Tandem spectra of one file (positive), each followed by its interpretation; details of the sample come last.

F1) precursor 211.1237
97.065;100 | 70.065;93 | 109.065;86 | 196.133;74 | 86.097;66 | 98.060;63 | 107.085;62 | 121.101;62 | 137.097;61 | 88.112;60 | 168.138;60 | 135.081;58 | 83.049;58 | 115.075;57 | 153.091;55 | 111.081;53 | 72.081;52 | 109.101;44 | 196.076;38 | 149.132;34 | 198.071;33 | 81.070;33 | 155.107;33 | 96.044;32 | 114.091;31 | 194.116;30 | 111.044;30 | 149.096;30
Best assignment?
Best ion formula, uncertain: C14H15N2+. A better scan would help confirm this. Much of the strong signal is not assigned to this ion. Elutes at 3.1 min.

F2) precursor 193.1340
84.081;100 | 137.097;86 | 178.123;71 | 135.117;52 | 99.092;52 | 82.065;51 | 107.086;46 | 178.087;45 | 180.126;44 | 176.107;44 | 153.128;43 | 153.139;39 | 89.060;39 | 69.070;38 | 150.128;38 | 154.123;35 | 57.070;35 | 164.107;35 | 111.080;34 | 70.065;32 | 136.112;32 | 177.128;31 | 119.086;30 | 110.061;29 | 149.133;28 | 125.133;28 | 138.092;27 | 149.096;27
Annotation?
Best ion formula, uncertain: C11H17N2O+. A better scan would help confirm this. (p = 0.82). Elutes at 3.2 min.

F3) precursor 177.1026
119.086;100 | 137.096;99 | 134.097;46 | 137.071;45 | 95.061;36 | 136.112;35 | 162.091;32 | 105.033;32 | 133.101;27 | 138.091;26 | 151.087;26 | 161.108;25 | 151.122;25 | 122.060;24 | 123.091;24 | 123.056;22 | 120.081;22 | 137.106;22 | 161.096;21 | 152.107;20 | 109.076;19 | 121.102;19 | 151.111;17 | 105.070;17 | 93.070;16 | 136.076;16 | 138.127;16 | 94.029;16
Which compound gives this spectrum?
Best ion formula, uncertain: C10H13N2O+. (p = 0.75). Elutes at 3.2 min.

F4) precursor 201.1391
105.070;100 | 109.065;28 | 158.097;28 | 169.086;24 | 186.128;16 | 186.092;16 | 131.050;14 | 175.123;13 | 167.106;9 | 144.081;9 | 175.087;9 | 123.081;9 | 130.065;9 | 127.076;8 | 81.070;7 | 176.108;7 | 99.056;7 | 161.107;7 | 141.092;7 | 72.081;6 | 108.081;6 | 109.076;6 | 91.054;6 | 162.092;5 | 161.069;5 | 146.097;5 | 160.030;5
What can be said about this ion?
Best ion formula, uncertain: C13H17N2+. (p = 0.53). Elutes at 3.2 min.

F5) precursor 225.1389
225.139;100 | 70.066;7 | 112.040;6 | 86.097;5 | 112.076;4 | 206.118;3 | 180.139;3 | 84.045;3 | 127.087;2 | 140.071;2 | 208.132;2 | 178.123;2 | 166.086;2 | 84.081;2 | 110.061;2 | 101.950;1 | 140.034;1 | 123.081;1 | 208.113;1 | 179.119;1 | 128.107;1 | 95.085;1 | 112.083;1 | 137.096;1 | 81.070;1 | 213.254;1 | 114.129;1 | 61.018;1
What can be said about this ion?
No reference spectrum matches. No formula scored well. Mass differences fit NH3 to 208.113. Low-mass fragments fit 95.085 C7H11+, 86.097 C5H12N+, 81.070 C6H9+. Often a marker: 86.097 (leucine or isoleucine immonium); isomers are possible. Elutes at 3.2 min.

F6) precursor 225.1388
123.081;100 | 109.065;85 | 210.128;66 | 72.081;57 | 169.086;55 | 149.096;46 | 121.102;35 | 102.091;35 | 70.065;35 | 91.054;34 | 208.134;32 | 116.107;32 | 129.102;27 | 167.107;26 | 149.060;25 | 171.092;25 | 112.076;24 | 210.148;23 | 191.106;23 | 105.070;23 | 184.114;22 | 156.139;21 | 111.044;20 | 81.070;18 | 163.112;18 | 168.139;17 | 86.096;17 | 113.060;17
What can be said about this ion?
Best ion formula, uncertain: C15H17N2+. May be an in-source fragment. Much of the strong signal is not assigned to this ion. Elutes at 3.2 min.

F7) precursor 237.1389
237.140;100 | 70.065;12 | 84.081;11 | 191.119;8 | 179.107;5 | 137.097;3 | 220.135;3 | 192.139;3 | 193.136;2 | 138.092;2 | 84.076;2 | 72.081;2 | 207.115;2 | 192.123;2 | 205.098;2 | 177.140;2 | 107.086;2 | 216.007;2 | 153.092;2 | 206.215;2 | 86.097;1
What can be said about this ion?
Best ion formula, uncertain: C16H17N2+. Elutes at 3.2 min.

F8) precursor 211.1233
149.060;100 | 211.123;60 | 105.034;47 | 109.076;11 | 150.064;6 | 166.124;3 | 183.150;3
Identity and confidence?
Best ion formula, uncertain: C14H15N2+. The call may need more than this one scan. Much of the strong signal is not assigned to this ion. Elutes at 3.2 min.

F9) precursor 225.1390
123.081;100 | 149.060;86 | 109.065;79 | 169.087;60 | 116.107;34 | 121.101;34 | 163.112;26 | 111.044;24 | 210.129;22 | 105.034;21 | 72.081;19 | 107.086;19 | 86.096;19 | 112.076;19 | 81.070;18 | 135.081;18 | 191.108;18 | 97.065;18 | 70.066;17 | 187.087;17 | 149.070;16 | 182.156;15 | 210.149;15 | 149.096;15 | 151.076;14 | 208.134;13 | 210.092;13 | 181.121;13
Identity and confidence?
Best ion formula, uncertain: C15H17N2+. May be an in-source fragment. Much of the strong signal is not assigned to this ion. Elutes at 3.3 min.

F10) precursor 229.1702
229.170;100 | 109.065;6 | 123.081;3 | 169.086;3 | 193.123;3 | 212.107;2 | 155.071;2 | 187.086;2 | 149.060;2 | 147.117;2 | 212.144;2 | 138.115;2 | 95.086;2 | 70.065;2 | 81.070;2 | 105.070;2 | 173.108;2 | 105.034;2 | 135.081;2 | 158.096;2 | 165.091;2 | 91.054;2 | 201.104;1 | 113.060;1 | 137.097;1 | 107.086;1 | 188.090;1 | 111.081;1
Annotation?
Best ion formula, uncertain: C15H21N2+. Elutes at 3.3 min.

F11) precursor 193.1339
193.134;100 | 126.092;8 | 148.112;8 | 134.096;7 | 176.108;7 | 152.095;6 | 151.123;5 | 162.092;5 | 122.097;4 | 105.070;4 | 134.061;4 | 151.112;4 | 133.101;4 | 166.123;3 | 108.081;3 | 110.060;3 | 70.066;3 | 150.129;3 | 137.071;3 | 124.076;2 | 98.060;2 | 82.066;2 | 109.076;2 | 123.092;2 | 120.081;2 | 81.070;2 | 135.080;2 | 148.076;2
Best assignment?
Best ion formula, uncertain: C11H17N2O+. (p = 0.88). Elutes at 3.3 min.

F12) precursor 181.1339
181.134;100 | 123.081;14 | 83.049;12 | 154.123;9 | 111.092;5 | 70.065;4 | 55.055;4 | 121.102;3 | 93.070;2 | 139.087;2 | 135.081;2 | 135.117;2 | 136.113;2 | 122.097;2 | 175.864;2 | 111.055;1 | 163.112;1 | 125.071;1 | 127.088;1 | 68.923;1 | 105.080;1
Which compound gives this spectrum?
Ion C10H17N2O+, likely [M+H]+ of C10H16N2O; structure open. (p = 0.73). Elutes at 3.3 min.

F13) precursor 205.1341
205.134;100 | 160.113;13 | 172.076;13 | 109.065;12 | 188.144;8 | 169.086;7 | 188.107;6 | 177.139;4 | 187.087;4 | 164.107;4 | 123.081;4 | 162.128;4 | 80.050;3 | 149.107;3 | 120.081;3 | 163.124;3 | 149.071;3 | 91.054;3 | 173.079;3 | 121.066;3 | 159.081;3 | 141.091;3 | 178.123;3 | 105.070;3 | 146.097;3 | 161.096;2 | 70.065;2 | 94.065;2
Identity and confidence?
Best ion formula, uncertain: C12H17N2O+. (p = 0.80). Elutes at 3.3 min.

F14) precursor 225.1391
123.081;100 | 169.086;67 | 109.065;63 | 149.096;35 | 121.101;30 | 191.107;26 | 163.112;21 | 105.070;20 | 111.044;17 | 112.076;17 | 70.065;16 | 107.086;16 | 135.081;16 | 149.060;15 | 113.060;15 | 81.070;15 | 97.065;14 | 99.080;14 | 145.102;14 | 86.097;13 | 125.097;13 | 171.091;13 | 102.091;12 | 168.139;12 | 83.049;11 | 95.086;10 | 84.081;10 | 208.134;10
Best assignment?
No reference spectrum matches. No formula scored well. Low-mass fragments fit 145.102 C11H13+, 121.101 C9H13+, 107.086 C8H11+, 105.070 C8H9+, 102.091 C5H12NO+, 95.086 C7H11+, 86.097 C5H12N+, 81.070 C6H9+. Elutes at 3.3 min.

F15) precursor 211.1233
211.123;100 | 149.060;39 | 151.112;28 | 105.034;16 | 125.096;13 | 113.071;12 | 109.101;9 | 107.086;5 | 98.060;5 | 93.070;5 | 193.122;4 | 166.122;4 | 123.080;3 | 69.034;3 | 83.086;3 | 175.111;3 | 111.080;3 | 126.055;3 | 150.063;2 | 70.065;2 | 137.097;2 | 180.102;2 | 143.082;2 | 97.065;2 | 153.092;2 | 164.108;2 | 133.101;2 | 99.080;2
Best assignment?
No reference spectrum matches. No formula scored well. Low-mass fragments fit 133.101 C10H13+, 109.101 C8H13+, 107.086 C8H11+, 93.070 C7H9+, 83.086 C6H11+. Elutes at 3.3 min.

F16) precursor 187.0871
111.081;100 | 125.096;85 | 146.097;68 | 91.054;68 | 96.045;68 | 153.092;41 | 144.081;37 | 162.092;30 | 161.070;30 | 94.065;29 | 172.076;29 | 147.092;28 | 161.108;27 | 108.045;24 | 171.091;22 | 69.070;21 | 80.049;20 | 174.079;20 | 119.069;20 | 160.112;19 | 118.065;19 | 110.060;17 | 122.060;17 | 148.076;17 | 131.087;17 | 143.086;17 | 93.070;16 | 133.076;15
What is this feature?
Best ion formula, uncertain: C11H11N2O+. A better scan would help confirm this. Elutes at 3.3 min.

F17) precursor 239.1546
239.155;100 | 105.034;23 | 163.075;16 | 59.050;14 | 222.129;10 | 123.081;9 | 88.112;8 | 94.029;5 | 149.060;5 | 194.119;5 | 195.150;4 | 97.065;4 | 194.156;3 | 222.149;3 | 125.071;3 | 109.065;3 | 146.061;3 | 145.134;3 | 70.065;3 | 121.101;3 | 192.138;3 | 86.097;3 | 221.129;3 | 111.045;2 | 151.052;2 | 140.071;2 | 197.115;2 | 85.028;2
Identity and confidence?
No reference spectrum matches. No formula scored well. Mass differences fit NH3 to 222.129. Low-mass fragments fit 145.134 C7H17N2O+, 121.101 C9H13+, 88.112 C5H14N+, 86.097 C5H12N+. Elutes at 3.3 min.

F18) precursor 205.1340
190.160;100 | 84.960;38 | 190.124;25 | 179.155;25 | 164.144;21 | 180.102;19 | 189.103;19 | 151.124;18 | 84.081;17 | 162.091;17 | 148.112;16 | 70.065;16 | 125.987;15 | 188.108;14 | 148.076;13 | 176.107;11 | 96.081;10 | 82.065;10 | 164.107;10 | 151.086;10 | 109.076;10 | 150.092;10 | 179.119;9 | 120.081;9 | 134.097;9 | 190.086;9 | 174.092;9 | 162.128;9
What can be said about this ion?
Best ion formula, uncertain: C12H17N2O+. Much of the strong signal is not assigned to this ion. Elutes at 3.3 min.

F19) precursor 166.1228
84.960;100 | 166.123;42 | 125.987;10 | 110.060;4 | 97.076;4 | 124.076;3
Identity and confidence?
Best ion formula, uncertain: C10H16NO+. Much of the strong signal is not assigned to this ion. Elutes at 3.3 min.

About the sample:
Sample origin: Homo sapiens
Mass spectrometer: Q Exactive
Sample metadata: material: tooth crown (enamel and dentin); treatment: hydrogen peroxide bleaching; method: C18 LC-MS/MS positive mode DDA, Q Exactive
Project: phase 3 300 human teeth samples
